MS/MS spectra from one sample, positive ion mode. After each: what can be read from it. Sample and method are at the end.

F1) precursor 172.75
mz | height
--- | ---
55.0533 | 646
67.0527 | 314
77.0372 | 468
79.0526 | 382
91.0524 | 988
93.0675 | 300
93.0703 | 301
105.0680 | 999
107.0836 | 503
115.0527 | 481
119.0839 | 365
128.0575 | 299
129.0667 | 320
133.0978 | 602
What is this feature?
No annotation. Elutes at 1001 s.

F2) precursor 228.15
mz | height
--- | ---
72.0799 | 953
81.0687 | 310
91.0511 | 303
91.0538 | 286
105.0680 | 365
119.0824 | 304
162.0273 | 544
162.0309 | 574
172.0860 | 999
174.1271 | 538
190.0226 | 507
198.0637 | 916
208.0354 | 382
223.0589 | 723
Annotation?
Unknown. Elutes at 1002 s.

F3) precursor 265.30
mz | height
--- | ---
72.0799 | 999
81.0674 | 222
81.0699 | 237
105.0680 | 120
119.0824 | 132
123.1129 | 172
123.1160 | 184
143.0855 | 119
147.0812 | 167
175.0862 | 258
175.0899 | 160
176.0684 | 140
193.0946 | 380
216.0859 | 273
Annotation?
Unassigned. Elutes at 1002 s.

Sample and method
Organism listed for the study: Water
Run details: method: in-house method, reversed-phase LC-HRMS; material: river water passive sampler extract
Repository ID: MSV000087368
